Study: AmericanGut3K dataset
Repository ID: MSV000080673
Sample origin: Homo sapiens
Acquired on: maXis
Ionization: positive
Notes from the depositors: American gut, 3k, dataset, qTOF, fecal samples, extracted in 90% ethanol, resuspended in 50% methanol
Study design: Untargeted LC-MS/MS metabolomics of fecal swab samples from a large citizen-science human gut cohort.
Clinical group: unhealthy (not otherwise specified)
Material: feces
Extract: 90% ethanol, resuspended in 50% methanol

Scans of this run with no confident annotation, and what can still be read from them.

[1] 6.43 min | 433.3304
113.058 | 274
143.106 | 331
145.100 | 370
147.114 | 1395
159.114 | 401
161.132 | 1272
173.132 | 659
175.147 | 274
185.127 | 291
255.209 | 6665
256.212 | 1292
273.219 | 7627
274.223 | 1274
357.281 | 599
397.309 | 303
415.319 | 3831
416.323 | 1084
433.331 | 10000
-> [M+H]+ of C27H44O4; a weak lead is Barbourgenin, CC1C2C(CC3C4CCC5CC(O)CCC5(C)C4CCC32C)OC12CCC(CO)CO2 or something close to it.
Assigned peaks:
  433.331 C27H45O4+ (precursor)
  415.319 C27H43O3+ loss of H2O
  273.219 C19H29O+
  255.209 C19H27+
  173.132 C13H17+
  161.132 C12H17+
  159.114 C12H15+
  147.114 C11H15+
  145.100 C11H13+
  143.106 C8H15O2+

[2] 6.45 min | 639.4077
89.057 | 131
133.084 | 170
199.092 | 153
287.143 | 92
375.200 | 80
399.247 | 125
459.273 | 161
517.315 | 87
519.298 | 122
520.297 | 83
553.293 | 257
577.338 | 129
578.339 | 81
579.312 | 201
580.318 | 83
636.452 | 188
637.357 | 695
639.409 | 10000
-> The ion is C33H60NaO10+. This ion alone may not settle the call.

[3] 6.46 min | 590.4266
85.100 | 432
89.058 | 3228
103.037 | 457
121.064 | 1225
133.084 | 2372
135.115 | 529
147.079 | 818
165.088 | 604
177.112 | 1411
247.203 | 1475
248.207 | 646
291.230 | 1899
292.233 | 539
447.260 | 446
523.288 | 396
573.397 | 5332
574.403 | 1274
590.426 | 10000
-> [M+NH4]+ of C31H56O9; a weak lead is CCCCCCCCCc1ccc(OCCOCCOCCOCCOCCOCCOCCOCCO)cc1 or something close to it.
Chance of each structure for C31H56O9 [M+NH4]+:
  CCCCCCC(C)(C)c1ccc(OCCOCCOCCOCCOCCOCCOCCOCCO)cc1, p=19%
  CCCCCCCCCc1ccc(OCCOCCOCCOCCOCCOCCOCCOCCO)cc1, p=18%
  something else, p=63%
Assigned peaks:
  590.426 C31H60NO9+ (precursor)
  573.397 C31H57O9+ loss of NH3
  291.230 C19H31O2+
  247.203 C17H27O+
  165.088 C10H13O2+
  147.079 C10H11O+
  135.115 C10H15+
  121.064 C8H9O+
  103.037 C4H7O3+
  85.100 C6H13+

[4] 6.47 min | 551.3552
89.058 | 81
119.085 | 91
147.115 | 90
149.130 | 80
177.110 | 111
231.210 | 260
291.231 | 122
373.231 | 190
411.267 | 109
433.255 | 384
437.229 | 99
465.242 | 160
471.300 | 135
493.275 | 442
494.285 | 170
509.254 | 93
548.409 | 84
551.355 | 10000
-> Ion formula probably C29H52NaO8+. This ion alone may not settle the call.
Assigned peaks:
  551.355 C29H52NaO8+ (precursor)
  493.275 C25H42NaO8+ loss of C4H10
  465.242 C23H38NaO8+ loss of C6H14
  433.255 C23H38NaO6+
  373.231 C21H34NaO4+
  291.231 C19H31O2+
  231.210 C17H27+
  147.115 C11H15+
  119.085 C9H11+

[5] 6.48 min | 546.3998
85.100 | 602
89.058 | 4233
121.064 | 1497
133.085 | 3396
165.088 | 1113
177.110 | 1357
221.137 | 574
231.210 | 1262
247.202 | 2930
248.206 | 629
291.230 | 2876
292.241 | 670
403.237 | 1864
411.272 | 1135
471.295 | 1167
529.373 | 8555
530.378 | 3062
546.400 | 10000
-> [M+NH4]+ of C29H52O8; a weak lead is CCCCCCCCCc1ccc(OCCOCCOCCOCCOCCOCCOCCO)cc1 or something close to it.
Chance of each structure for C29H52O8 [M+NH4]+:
  CCCCCCC(C)(C)c1ccc(OCCOCCOCCOCCOCCOCCOCCO)cc1, p=21%
  CCCCCCCCCc1ccc(OCCOCCOCCOCCOCCOCCOCCO)cc1, p=12%
  something else, p=67%
Assigned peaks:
  546.400 C29H56NO8+ (precursor)
  529.373 C29H53O8+ loss of NH3
  291.230 C19H31O2+
  247.202 C17H27O+
  231.210 C17H27+
  165.088 C10H13O2+
  121.064 C8H9O+
  85.100 C6H13+

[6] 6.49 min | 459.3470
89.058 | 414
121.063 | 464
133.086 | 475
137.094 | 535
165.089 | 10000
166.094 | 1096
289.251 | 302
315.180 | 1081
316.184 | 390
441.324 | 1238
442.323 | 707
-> C29H47O4+; most likely C29H46O4 as [M+H]+. No structure assigned.
Assigned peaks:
  165.089 C10H13O2+
  137.094 C9H13O+
  121.063 C8H9O+

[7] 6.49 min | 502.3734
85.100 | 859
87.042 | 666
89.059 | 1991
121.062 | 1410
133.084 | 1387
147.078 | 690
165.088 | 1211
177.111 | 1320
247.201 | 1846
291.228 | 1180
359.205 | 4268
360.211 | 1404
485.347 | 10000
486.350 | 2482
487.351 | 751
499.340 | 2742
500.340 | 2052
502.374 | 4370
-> Ion formula probably C27H52NO7+. This scan alone may not settle the call.
Chance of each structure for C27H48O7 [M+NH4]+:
  CCCCCCCCCc1ccc(OCCOCCOCCOCCOCCOCCO)cc1, p=31%
  CCCCCCCCCc1ccccc1OCCOCCOCCOCCOCCOCCO, p=7%
  something else, p=62%
Assigned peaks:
  502.374 C27H52NO7+ (precursor)
  485.347 C27H49O7+ loss of NH3
  359.205 C18H31O7+
  247.201 C17H27O+
  165.088 C10H13O2+
  147.078 C10H11O+
  121.062 C8H9O+
  87.042 C4H7O2+
  85.100 C6H13+

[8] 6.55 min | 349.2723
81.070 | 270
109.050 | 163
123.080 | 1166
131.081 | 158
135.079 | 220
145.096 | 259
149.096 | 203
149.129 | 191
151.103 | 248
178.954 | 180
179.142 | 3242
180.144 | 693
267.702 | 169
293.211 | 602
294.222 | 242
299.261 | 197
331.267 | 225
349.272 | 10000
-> C22H37O3+; most likely C22H36O3 as [M+H]+. No structure assigned.
Chance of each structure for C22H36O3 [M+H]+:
  CCCC=Cc1oc(CCCCCCCCCCC(=O)O)c(C)c1C, p=32%
  12,15-Epoxy-13,14-dimethyleicosa-10,12,14-trienoic acid, CCCCCc1oc(C=CCCCCCCCCC(=O)O)c(C)c1C, p=17%
  something else, p=51%
Assigned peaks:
  349.272 C22H37O3+ (precursor)
  293.211 C18H29O3+ loss of C4H8
  179.142 C12H19O+
  149.096 C10H13O+
  135.079 C9H11O+
  123.080 C8H11O+
  81.070 C6H9+

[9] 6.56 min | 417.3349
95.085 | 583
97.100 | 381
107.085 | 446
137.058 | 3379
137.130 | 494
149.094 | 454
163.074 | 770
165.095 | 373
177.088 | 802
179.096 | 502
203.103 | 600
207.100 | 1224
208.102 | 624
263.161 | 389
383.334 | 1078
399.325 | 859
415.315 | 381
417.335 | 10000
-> Ion formula probably C27H45O3+.
Assigned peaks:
  417.335 C27H45O3+ (precursor)
  399.325 C27H43O2+ loss of H2O
  263.161 C16H23O3+
  207.100 C12H15O3+
  203.103 C13H15O2+
  177.088 C11H13O2+
  163.074 C10H11O2+
  149.094 C10H13O+
  137.130 C10H17+
  137.058 C8H9O2+
  107.085 C8H11+
  97.100 C7H13+
  95.085 C7H11+

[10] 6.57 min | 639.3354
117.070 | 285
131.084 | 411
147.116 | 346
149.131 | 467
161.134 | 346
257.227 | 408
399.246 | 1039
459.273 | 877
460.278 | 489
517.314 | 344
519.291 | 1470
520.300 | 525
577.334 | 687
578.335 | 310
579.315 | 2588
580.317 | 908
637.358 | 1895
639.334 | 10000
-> Ion formula probably C31H52NaO12+. This scan alone may not settle the call.
Assigned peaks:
  639.334 C31H52NaO12+ (precursor)
  577.334 C30H50NaO9+ loss of CH2O3
  459.273 C20H43O11+
  399.246 C23H36NaO4+
  257.227 C19H29+
  149.131 C11H17+
  147.116 C11H15+
  131.084 C10H11+
  117.070 C9H9+

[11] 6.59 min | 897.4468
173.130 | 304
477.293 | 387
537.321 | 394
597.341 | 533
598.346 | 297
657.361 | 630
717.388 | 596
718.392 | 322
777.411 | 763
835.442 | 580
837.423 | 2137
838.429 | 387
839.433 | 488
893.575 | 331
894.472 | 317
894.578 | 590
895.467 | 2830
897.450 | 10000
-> Neutral losses: C2H4O2 to 837.423, C6H12O6 to 717.388.

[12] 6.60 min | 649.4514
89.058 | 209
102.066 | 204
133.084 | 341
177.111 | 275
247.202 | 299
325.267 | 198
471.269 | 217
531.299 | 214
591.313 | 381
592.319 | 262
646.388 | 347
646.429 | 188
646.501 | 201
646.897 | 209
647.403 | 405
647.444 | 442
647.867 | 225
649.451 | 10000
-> Ion formula probably C32H66NaO11+. This scan alone may not settle the call.

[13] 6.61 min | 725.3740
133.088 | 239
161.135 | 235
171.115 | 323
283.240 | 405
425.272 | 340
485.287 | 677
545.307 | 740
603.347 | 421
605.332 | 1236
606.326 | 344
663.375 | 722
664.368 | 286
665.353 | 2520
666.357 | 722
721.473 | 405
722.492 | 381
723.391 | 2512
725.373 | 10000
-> Ion formula probably C35H58NaO14+. This scan alone may not settle the call.
Assigned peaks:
  725.373 C35H58NaO14+ (precursor)
  665.353 C35H53O12+ loss of H5NaO2
  605.332 C33H49O10+
  545.307 C29H46NaO8+
  425.272 C20H41O9+

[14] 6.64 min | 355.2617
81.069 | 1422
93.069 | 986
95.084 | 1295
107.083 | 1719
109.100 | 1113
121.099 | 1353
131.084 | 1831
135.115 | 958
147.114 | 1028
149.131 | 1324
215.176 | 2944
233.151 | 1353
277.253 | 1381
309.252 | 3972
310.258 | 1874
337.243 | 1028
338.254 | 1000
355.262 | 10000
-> Ion formula probably C24H35O2+.
Assigned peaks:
  355.262 C24H35O2+ (precursor)
  309.252 C23H33+ loss of CH2O2
  233.151 C15H21O2+
  215.176 C16H23+
  149.131 C11H17+
  147.114 C11H15+
  135.115 C10H15+
  131.084 C10H11+
  121.099 C9H13+
  109.100 C8H13+
  107.083 C8H11+
  95.084 C7H11+
  93.069 C7H9+
  81.069 C6H9+

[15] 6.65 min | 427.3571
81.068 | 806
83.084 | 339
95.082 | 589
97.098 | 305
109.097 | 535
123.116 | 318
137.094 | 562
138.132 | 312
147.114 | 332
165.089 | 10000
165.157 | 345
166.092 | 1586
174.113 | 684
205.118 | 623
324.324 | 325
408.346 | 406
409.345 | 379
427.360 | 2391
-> C29H47O2+; most likely C29H46O2 as [M+H]+. No structure assigned. This scan alone may not settle the call.
Assigned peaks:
  165.089 C10H13O2+
  137.094 C9H13O+
  81.068 C6H9+

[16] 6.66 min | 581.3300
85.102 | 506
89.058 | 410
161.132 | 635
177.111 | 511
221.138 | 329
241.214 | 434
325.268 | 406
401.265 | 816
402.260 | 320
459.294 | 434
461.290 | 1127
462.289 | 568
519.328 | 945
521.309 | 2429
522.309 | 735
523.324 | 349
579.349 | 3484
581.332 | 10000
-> Neutral losses: C2H4O2 to 521.309, C6H12O6 to 401.265. By mass alone: 89.058 C4H9O2+, 85.102 C6H13+.

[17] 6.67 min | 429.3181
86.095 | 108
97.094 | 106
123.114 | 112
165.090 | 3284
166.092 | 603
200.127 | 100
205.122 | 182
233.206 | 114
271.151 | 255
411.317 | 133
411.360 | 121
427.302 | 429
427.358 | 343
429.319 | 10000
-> Ion formula probably C24H45O6+. This scan alone may not settle the call.
Assigned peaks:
  429.319 C24H45O6+ (precursor)
  271.151 C14H23O5+
  205.122 C13H17O2+
  165.090 C10H13O2+

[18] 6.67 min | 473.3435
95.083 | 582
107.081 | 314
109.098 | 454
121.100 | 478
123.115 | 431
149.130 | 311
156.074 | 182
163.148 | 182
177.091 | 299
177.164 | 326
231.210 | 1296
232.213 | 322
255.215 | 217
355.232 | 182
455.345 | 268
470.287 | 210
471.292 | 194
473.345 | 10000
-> C24H50NaO7+; most likely C24H50O7 as [M+Na]+. No structure assigned. Likely class: Organooxygen compounds. This ion alone may not settle the call.
Assigned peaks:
  473.345 C24H50NaO7+ (precursor)
  231.210 C17H27+
  177.164 C13H21+
  177.091 C11H13O2+
  163.148 C12H19+
  121.100 C9H13+

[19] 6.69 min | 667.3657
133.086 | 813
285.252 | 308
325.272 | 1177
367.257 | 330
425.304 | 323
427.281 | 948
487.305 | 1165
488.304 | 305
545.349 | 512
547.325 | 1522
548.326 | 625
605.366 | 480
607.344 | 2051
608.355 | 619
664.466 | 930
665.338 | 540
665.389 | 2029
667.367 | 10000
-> Neutral losses: C2H4O2 to 607.344, C6H12O6 to 487.305.

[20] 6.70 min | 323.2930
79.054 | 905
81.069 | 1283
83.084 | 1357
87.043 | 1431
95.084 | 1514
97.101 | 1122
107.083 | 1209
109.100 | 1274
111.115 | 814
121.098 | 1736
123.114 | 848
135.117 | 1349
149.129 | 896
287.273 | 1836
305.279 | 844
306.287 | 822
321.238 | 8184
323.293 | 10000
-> The ion is C21H39O2+. This scan alone may not settle the call.
Assigned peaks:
  323.293 C21H39O2+ (precursor)
  305.279 C21H37O+ loss of H2O
  287.273 C21H35+ loss of 2 H2O
  135.117 C10H15+
  111.115 C8H15+
  109.100 C8H13+
  97.101 C7H13+
  95.084 C7H11+
  87.043 C4H7O2+
  83.084 C6H11+
  81.069 C6H9+
  79.054 C6H7+

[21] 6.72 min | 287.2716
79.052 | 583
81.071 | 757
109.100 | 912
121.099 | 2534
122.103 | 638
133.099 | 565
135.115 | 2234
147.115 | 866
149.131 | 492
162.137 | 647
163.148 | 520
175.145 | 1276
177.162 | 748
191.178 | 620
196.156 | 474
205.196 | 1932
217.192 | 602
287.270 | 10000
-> The ion is C21H35+. This scan alone may not settle the call.
Chance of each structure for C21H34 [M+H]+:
  CC1CCC2(C)C(=CCC3C2CCC2(C)C(C)CCC32)C1, p=4%
  CCC1CCC2C3CCC4=CCCCC4(C)C3CCC12C, p=4%
  CC1CC2=CCCCC2(C)C2CCC3(C)C(C)CCC3C12, p=4%
  something else, p=88%
Assigned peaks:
  287.270 C21H35+ (precursor)
  217.192 C16H25+ loss of C5H10
  205.196 C15H25+ loss of C6H10
  191.178 C14H23+ loss of C7H12
  177.162 C13H21+
  175.145 C13H19+
  163.148 C12H19+
  149.131 C11H17+
  147.115 C11H15+
  135.115 C10H15+
  133.099 C10H13+
  121.099 C9H13+
  109.100 C8H13+
  81.071 C6H9+
  79.052 C6H7+

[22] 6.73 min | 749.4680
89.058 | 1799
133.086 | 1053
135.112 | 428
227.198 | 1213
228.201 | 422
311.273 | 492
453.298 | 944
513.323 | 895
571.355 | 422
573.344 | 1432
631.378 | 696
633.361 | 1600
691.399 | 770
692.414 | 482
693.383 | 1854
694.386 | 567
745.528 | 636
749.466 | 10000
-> The ion is C36H70NaO14+. Likely class: Fatty Acyls. This ion alone may not settle the call.
Assigned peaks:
  749.466 C36H70NaO14+ (precursor)
  573.344 C26H53O13+
  513.323 C24H49O11+
  453.298 C22H45O9+
  311.273 C23H35+
  227.198 C14H27O2+
  133.086 C6H13O3+
  89.058 C4H9O2+

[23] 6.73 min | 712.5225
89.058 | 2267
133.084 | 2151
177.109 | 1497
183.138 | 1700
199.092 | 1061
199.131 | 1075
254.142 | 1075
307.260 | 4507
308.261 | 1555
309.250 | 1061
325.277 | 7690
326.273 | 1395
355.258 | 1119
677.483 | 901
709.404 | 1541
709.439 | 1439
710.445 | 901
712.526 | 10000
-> Neutral losses: H2O + NH3 to 677.483. By mass alone: 89.058 C4H9O2+. Often a marker: 89.058 (polyethylene glycol unit); isomers are possible.

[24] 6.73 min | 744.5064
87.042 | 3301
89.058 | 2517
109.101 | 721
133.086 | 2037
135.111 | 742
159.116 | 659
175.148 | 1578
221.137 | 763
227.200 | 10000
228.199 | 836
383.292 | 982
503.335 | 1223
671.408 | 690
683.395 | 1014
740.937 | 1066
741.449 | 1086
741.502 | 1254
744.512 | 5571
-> [M+NH4]+ of C36H70O14; a weak lead is CCCCCCCCCCCC(=O)OCCOCCOCCOCCOCCOCCOCCOCCOCCOCCOCCOC(C)=O or something close to it. Likely class: Fatty Acyls. This scan alone may not settle the call.
Chance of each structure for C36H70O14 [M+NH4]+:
  CCCCCCCCCCCC(=O)OCCOCCOCCOCCOCCOCCOCCOCCOCCOCCOCCOC(C)=O, p=64%
  something else, p=36%
Assigned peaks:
  744.512 C36H74NO14+ (precursor)
  671.408 C32H63O14+ loss of C4H11N
  383.292 C26H39O2+
  227.200 C14H27O2+
  221.137 C10H21O5+
  175.148 C13H19+
  159.116 C12H15+
  133.086 C6H13O3+
  109.101 C8H13+
  89.058 C4H9O2+
  87.042 C4H7O2+

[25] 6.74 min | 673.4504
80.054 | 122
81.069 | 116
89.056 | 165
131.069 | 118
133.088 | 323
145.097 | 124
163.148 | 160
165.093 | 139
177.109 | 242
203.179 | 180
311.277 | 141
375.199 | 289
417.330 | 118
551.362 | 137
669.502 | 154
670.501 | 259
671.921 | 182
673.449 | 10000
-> Ion formula probably C36H65O11+. This scan alone may not settle the call.
